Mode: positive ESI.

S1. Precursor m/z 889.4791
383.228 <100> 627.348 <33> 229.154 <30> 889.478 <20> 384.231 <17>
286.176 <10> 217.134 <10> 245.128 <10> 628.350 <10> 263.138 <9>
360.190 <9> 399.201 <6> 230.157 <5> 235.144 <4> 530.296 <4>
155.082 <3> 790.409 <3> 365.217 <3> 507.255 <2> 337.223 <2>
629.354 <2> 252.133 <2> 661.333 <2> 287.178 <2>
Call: Tentatively CCC(C)C(NC(=O)C1CCCN1C(=O)CNC(=O)C1CCCN1C(=O)C(Cc1ccccc1)NC(=O)C1CCCN1C(=O)C(Cc1ccc(O)cc1)NC(=O)C(N)C(C)C)C(=O)O or a related isomer (C46H64N8O10, [M+H]+). It comes off at 246 s.
Possible structures for C46H64N8O10 [M+H]+ (probability): CCC(C)C(NC(=O)C1CCCN1C(=O)CNC(=O)C1CCCN1C(=O)C(Cc1ccccc1)NC(=O)C1CCCN1C(=O)C(Cc1ccc(O)cc1)NC(=O)C(N)C(C)C)C(=O)O 0.38 | something else 0.62

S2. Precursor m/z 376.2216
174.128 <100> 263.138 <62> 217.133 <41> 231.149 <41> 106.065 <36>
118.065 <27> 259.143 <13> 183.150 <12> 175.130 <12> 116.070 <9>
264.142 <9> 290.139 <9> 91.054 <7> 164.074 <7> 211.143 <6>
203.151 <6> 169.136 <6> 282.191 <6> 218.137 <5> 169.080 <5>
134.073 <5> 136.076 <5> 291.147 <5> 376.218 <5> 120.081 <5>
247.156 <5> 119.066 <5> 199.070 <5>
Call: Tentative composition C20H30N3O4+. A better scan would help confirm this. It comes off at 253 s.

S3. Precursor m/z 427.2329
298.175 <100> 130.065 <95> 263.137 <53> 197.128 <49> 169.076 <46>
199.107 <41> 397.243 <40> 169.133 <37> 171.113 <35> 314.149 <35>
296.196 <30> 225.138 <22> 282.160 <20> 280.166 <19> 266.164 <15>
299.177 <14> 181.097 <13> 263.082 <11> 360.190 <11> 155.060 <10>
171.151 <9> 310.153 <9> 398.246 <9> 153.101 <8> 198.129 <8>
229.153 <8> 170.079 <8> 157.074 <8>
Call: Unassigned. It comes off at 238 s.

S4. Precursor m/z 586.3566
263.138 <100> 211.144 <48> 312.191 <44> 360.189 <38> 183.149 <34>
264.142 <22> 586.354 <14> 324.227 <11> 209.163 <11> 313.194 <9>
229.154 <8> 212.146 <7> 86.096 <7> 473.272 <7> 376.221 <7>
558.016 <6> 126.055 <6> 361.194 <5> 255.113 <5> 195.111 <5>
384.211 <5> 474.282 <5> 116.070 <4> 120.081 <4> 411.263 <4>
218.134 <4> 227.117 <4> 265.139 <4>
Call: Likely formula C31H47N5O6 ([M+H]+, ion C31H48N5O6+). A better scan would help confirm this. It comes off at 253 s.

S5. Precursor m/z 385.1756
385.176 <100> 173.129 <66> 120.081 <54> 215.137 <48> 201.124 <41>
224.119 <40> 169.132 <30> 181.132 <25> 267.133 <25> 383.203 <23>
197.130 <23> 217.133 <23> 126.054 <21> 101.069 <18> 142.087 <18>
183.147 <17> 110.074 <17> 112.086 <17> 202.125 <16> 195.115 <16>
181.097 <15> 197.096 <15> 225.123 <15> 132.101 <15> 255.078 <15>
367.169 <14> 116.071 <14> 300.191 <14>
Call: Tentative composition C21H25N2O5+. It comes off at 249 s.
Possible structures for C21H24N2O5 [M+H]+ (probability): COC(=O)C(Cc1ccc(O)cc1)NC(=O)C(Cc1ccccc1)NC(C)=O 0.12 | COC(=O)C(Cc1ccccc1)NC(=O)C(Cc1ccc(O)cc1)NC(C)=O 0.06 | something else 0.82

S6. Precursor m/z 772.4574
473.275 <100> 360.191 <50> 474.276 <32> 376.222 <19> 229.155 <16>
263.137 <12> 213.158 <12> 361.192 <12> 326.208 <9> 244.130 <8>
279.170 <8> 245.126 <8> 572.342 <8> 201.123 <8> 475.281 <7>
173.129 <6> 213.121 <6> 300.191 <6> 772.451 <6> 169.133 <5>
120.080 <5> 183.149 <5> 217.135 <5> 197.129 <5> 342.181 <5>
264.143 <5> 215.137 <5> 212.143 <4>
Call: Likely formula C39H61N7O9 ([M+H]+, ion C39H62N7O9+). It comes off at 250 s.

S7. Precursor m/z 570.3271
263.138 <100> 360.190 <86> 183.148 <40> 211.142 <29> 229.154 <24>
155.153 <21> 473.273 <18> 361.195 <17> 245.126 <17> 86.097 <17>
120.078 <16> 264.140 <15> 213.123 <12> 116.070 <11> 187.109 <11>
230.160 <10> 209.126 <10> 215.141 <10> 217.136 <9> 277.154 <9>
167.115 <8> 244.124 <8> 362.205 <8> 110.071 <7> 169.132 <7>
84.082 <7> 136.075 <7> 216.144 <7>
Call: Likely formula C30H43N5O6 ([M+H]+, ion C30H44N5O6+). A better scan would help confirm this. It comes off at 254 s.

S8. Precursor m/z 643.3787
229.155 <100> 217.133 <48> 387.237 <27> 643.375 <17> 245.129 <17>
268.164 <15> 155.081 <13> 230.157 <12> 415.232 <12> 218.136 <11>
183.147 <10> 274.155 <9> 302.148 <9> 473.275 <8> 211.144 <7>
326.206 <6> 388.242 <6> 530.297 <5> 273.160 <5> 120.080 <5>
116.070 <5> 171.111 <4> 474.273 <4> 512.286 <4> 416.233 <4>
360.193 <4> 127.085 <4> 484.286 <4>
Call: Tentatively CCC(C)C(NC(=O)C1CCCN1C(=O)C(Cc1ccccc1)NC(=O)C1CCCN1C(=O)CN)C(=O)NC(CC(C)C)C(=O)O or a related isomer (C33H50N6O7, [M+H]+). It comes off at 247 s.

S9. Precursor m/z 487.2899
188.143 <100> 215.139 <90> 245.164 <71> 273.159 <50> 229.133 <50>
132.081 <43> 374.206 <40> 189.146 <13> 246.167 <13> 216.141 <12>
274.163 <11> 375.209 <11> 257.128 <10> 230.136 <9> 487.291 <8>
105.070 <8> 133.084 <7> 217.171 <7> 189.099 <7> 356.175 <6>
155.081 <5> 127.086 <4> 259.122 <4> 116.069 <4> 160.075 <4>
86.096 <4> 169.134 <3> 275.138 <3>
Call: Likely formula C26H38N4O5 ([M+H]+, ion C26H39N4O5+). It comes off at 251 s.

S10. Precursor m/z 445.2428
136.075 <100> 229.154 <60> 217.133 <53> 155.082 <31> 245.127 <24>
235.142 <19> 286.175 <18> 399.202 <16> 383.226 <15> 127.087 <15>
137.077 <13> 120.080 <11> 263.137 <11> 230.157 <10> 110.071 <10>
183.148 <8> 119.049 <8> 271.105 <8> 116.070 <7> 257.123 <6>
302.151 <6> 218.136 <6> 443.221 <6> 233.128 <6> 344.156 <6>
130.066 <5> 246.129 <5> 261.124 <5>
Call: Precursor loses C2H6O to 399.202. Low-mass fragments fit 116.070 C5H10NO2+. It comes off at 248 s.

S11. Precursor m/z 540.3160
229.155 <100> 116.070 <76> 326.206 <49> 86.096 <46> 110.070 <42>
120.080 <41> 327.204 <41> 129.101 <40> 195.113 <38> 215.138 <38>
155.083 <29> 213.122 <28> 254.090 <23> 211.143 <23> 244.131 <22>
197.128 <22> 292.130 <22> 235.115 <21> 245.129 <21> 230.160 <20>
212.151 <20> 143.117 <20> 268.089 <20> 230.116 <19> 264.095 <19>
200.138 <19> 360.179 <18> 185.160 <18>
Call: Low-mass fragments fit 116.070 C5H10NO2+, 86.096 C5H12N+. It comes off at 245 s.

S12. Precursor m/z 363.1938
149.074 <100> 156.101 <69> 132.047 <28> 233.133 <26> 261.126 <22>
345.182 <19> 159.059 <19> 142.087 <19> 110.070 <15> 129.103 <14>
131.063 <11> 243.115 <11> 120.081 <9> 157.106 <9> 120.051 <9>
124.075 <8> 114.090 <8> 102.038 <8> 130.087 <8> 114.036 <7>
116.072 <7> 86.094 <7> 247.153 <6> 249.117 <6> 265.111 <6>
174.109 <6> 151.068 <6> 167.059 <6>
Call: Tentative composition C16H31N2O5S+. It comes off at 249 s.
Possible structures for C16H30N2O5S [M+H]+ (probability): CC(C)(C)C(=O)OCC(C)(C)C(O)C(=O)NCCC(=O)NCCS 0.29 | CCC(C)C(=O)N(CCC(=O)NCCS)C(=O)C(O)C(C)(C)CO 0.08 | CC(C)CC(=O)N(CCC(=O)NCCS)C(=O)C(O)C(C)(C)CO 0.07 | CCC(C)C(=O)OCC(C)(C)C(O)C(=O)NCCC(=O)NCCS 0.05 | CC(C)CC(=O)OCC(C)(C)C(O)C(=O)NCCC(=O)NCCS 0.03 | something else 0.48

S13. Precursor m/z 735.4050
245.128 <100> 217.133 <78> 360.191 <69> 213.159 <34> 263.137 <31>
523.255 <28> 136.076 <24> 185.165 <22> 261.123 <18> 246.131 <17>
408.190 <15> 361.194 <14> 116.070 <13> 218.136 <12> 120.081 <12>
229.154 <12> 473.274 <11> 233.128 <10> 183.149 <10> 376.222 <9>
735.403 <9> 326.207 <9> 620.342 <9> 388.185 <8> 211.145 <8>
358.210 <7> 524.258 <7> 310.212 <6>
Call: Tentatively CC(C)CC(N)C(=O)NC(C(=O)NC(Cc1ccc(O)cc1)C(=O)N1CCCC1C(=O)NC(Cc1ccccc1)C(=O)N1CCCC1C(=O)O)C(C)C or a related isomer (C39H54N6O8, [M+H]+). It comes off at 241 s.
Possible structures for C39H54N6O8 [M+H]+ (probability): CC(C)CC(N)C(=O)NC(C(=O)NC(Cc1ccc(O)cc1)C(=O)N1CCCC1C(=O)NC(Cc1ccccc1)C(=O)N1CCCC1C(=O)O)C(C)C 0.38 | CCC(C)C(NC(=O)C(N)C(C)C)C(=O)NC(Cc1ccc(O)cc1)C(=O)N1CCCC1C(=O)NC(Cc1ccccc1)C(=O)N1CCCC1C(=O)O (in silico) 0.03 | something else 0.59

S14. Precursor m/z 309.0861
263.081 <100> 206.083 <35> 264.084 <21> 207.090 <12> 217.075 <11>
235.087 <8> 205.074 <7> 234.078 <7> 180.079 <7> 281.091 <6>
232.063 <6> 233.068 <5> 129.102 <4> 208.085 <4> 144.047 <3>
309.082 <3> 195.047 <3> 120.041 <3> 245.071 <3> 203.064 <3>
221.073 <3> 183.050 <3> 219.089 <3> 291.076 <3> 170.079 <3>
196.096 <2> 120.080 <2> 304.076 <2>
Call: Likely Flazin, O=C(O)c1cc2c([nH]c3ccccc32)c(-c2ccc(CO)o2)n1 (C17H12N2O4, [M+H]+). Likely class: Harmala alkaloids. It comes off at 252 s.
Possible structures for C17H12N2O4 [M+H]+ (probability): Flazin, O=C(O)c1cc2c([nH]c3ccccc32)c(-c2ccc(CO)o2)n1 0.79 | something else 0.21

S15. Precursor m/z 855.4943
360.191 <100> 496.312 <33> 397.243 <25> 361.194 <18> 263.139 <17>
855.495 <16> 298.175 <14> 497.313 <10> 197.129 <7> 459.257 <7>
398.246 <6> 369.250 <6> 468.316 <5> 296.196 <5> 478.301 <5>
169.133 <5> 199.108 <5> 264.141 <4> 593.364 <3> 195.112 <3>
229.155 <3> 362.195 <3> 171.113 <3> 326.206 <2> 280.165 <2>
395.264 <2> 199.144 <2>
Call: Tentatively CC(C)C(NC(=O)C(NC(=O)C1CCCN1C(=O)C(N)C(C)O)C(C)C)C(=O)NC(C(=O)N1CCCC1C(=O)N1CCCC1C(=O)NC(Cc1ccccc1)C(=O)O)C(C)C or a related isomer (C43H66N8O10, [M+H]+). It comes off at 237 s.
Possible structures for C43H66N8O10 [M+H]+ (probability): CC(C)C(NC(=O)C(NC(=O)C1CCCN1C(=O)C(N)C(C)O)C(C)C)C(=O)NC(C(=O)N1CCCC1C(=O)N1CCCC1C(=O)NC(Cc1ccccc1)C(=O)O)C(C)C 0.61 | something else 0.39

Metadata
Source given for the study: environmental samples
MS platform: maXis
Preparation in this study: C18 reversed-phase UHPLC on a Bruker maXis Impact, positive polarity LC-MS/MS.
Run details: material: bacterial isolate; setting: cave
Project: Cave Bacteria Metabolic Profiling
Tags: Cave Bacteria
